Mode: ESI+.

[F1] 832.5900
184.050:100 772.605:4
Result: Best ion formula, uncertain: C48H83NO8P+. A better scan would help confirm this. Confidence 0.76. It comes off at 18.3 min.

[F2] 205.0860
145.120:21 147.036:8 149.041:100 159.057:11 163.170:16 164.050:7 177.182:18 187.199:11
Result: Best ion formula, uncertain: C12H13O3+. A better scan would help confirm this. Some main peaks are unassigned, so the spectrum may be mixed. It comes off at 18.4 min.

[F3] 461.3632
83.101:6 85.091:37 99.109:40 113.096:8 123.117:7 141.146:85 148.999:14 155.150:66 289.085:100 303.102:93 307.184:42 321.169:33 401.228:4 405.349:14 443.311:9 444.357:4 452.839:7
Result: Best ion formula, uncertain: C29H49O4+. A better scan would help confirm this. Some main peaks are unassigned, so the spectrum may be mixed. It comes off at 18.4 min.

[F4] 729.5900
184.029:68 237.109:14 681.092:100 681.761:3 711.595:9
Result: Best ion formula, uncertain: C41H82N2O6P+. Some main peaks are unassigned, so the spectrum may be mixed. It comes off at 18.6 min.

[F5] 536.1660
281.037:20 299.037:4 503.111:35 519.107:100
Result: Likely siloxane background ion. A better scan would help confirm this. Confidence 0.93. It comes off at 18.7 min.

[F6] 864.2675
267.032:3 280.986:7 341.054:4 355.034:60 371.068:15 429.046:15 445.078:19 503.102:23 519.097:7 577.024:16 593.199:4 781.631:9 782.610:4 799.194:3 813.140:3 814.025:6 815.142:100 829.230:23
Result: Likely siloxane background ion. A better scan would help confirm this. Confidence 0.93. It comes off at 18.7 min.

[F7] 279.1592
149.024:100[C8H5O3+]
Result: Likely formula C16H22O4 ([M+H]+, ion C16H23O4+). Confidence 0.75. It comes off at 18.7 min.
Structure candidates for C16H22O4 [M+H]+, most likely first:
- 0.30 Diisobutyl phthalate, CC(C)COC(=O)c1ccccc1C(=O)OCC(C)C
- 0.07 Dibutyl phthalate, CCCCOC(=O)c1ccccc1C(=O)OCCCC
- 0.06 Octyl hydrogen phthalate, CCCCCCCCOC(=O)c1ccccc1C(=O)O
- 0.05 MEHP, CCCCC(CC)COC(=O)c1ccccc1C(=O)O
- 0.03 2-Methyl butyl propyl phthalate, CCCOC(=O)c1ccccc1C(=O)OCC(C)CC
- 0.49 other

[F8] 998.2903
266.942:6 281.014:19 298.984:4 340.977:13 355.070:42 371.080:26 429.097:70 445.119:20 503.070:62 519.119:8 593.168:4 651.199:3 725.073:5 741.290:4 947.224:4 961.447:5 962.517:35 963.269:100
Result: Likely siloxane background ion. A better scan would help confirm this. Confidence 0.93. It comes off at 18.9 min.

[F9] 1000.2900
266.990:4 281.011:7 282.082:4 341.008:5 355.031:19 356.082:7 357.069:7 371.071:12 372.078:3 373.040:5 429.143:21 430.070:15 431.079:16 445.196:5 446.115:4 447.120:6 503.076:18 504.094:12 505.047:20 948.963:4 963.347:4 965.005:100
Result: Likely siloxane background ion. A better scan would help confirm this. Confidence 0.93. It comes off at 19.0 min.

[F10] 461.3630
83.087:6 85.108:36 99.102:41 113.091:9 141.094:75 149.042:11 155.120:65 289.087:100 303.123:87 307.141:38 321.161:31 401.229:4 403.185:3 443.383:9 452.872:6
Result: Best ion formula, uncertain: C29H49O4+. A better scan would help confirm this. Some main peaks are unassigned, so the spectrum may be mixed. It comes off at 19.1 min.

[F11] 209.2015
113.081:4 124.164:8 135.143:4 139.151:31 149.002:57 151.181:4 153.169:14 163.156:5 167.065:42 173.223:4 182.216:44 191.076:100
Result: Ion formula C13H25N2+; adduct and structure open. A better scan would help confirm this. Some main peaks are unassigned, so the spectrum may be mixed. It comes off at 19.2 min.

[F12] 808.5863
184.013:100 616.567:3 628.566:56[C41H74NO3+] 630.651:7 646.598:26 748.465:10 749.472:12
Result: A weak lead: PC 38:5, C46H82NO8P, [M+H]+. A better scan would help confirm this. Confidence 0.69. It comes off at 19.3 min.

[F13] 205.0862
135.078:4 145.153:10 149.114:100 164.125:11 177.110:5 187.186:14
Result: Best ion formula, uncertain: C12H13O3+. A better scan would help confirm this. Some main peaks are unassigned, so the spectrum may be mixed. It comes off at 19.3 min.

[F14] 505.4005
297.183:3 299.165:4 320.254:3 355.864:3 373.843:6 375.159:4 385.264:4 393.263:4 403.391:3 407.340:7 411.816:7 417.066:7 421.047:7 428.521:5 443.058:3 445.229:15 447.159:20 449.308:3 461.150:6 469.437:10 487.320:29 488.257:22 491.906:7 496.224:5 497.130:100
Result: Best ion formula, uncertain: C30H53N2O4+. A better scan would help confirm this. Some main peaks are unassigned, so the spectrum may be mixed. It comes off at 19.4 min.

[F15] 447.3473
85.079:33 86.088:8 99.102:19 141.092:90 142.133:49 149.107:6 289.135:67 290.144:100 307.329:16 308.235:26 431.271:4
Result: Best ion formula, uncertain: C28H47O4+. Some main peaks are unassigned, so the spectrum may be mixed. It comes off at 19.4 min.

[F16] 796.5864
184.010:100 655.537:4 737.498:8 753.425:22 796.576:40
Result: Best ion formula, uncertain: C45H83NO8P+. A better scan would help confirm this. It comes off at 19.6 min.

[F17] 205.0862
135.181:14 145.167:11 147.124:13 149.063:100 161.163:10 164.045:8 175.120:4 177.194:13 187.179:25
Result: Best ion formula, uncertain: C12H13O3+. A better scan would help confirm this. Some main peaks are unassigned, so the spectrum may be mixed. It comes off at 19.7 min.

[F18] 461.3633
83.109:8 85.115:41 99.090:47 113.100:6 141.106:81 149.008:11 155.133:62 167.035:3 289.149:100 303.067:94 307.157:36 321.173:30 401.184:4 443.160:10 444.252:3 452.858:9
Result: Ion formula C29H49O4+; adduct and structure open. A better scan would help confirm this. Some main peaks are unassigned, so the spectrum may be mixed. It comes off at 19.8 min.

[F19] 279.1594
149.024:100[C8H5O3+]
Result: Likely formula C16H22O4 ([M+H]+, ion C16H23O4+). Confidence 0.80. It comes off at 19.9 min.
Structure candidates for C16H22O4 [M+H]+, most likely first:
- 0.30 Diisobutyl phthalate, CC(C)COC(=O)c1ccccc1C(=O)OCC(C)C
- 0.06 Dibutyl phthalate, CCCCOC(=O)c1ccccc1C(=O)OCCCC
- 0.05 Octyl hydrogen phthalate, CCCCCCCCOC(=O)c1ccccc1C(=O)O
- 0.59 other

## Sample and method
Instrument: LTQ Velos ETD
Study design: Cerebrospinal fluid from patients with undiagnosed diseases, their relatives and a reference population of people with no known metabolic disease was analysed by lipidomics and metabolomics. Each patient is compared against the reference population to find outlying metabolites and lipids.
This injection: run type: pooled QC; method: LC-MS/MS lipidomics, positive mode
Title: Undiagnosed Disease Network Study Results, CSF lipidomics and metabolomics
